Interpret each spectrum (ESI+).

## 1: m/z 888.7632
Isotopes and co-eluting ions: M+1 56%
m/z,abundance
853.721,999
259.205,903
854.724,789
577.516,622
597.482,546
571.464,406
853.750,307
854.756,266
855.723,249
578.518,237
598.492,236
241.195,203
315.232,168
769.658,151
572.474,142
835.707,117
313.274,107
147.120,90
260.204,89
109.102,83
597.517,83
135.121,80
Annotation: Composition C55H102NO7+; not identified further. Class: Glycerolipids. This scan alone may not settle the call. (p = 0.94). Retention time: 404 s. Energy setting: 20.
Peak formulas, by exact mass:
109.102 C8H13+
241.195 C18H25+
259.205 C18H27O+
313.274 C19H37O3+
315.232 C21H31O2+
577.516 C37H69O4+
598.492 C39H66O4+•
769.658 C49H87NO5+•
853.750 C55H99NO5+•
854.724 C54H96NO6+ (loss of CH6O)

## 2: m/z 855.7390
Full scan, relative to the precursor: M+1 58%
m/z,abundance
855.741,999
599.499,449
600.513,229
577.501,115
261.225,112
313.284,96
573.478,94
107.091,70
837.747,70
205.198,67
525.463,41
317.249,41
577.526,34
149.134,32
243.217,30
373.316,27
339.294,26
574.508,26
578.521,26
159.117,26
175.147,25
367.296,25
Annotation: Ion formula probably C55H99O6+. Retention time: 416 s. Energy setting: 20.

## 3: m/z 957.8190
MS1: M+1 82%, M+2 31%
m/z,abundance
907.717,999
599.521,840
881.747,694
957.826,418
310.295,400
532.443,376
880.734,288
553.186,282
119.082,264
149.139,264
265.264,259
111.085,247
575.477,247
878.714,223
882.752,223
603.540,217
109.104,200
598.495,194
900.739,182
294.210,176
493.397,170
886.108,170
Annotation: Composition C59H109N2O7+; not identified further. This ion alone may not settle the call. (p = 0.95). Retention time: 421 s. Energy setting: 20.
Peak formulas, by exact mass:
119.082 C4H11N2O2+
265.264 C17H33N2+
294.210 C20H26N2+•
575.477 C35H63N2O4+
599.521 C36H71O6+
880.734 C56H98NO6+ (loss of C3H11NO)
881.747 C56H99NO6+•
957.826 C59H109N2O7+ precursor

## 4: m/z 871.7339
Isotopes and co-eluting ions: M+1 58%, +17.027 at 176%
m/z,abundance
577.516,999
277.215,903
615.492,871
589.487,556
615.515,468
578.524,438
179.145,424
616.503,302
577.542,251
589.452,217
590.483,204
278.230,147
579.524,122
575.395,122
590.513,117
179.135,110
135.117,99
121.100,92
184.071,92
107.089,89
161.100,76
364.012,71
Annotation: Composition C55H99O7+; not identified further. This ion alone may not settle the call. Retention time: 427 s. Energy setting: 20.

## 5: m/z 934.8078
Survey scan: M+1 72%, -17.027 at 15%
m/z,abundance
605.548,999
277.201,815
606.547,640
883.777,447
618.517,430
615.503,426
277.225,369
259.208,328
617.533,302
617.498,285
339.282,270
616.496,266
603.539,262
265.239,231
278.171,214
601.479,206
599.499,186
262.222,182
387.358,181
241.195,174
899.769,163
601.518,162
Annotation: Ion formula probably C57H108NO8+. (p = 0.56). Retention time: 435 s. Energy setting: 20.
Peak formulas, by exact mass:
241.195 C18H25+
277.201 C14H29O5+
601.518 C39H69O4+
605.548 C39H73O4+
606.547 C38H72NO4+
617.498 C35H69O8+
617.533 C36H73O7+
899.769 C57H103O7+ (loss of H2O + NH3)

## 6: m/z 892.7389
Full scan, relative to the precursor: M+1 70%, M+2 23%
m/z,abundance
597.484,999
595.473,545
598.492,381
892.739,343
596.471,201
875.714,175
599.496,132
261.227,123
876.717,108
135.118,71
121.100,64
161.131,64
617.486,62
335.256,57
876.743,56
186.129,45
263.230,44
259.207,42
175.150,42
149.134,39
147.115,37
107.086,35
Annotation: Composition C57H98NO6+; not identified further. Class: Glycerolipids. (p = 0.99). Retention time: 445 s. Energy setting: 20.
Peak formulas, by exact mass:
121.100 C9H13+
135.118 C10H15+
161.131 C12H17+
186.129 C13H16N+
259.207 C18H27O+
335.256 C21H35O3+
595.473 C39H63O4+
596.471 C38H62NO4+
598.492 C39H66O4+•
875.714 C57H95O6+ (loss of NH3)
876.717 C57H96O6+•
892.739 C57H98NO6+ precursor

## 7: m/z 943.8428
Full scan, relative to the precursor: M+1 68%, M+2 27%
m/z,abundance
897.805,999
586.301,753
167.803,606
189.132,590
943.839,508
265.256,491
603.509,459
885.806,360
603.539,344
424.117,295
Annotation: Composition C59H111N2O6+; not identified further. This ion alone may not settle the call. Retention time: 537 s. Energy setting: 20.

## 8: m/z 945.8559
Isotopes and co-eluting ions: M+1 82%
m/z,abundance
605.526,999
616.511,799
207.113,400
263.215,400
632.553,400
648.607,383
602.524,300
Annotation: Ion formula probably C59H113N2O6+. This ion alone may not settle the call. (p = 0.88). Retention time: 559 s. Energy setting: 20.
Peak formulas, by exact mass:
207.113 C11H15N2O2+
605.526 C37H69N2O4+
632.553 C39H72N2O4+•

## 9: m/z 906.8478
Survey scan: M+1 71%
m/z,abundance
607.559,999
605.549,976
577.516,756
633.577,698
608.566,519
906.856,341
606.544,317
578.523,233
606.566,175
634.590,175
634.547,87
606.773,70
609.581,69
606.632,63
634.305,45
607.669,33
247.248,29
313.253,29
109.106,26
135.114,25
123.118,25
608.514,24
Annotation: Composition C57H112NO6+; not identified further. Class: Glycerolipids. (p = 1.00). Retention time: 585 s. Energy setting: 20.
Peak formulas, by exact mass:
577.516 C37H69O4+
605.549 C39H73O4+
606.544 C38H72NO4+
609.581 C39H77O4+
906.856 C57H112NO6+ precursor

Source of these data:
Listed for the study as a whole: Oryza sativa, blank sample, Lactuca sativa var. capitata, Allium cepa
MS platform: Waters Xevo G2 Q-Tof
Sample metadata: tissue: fruit storage parenchyma(fruit flesh); organism: Cucurbita maxima
Dataset: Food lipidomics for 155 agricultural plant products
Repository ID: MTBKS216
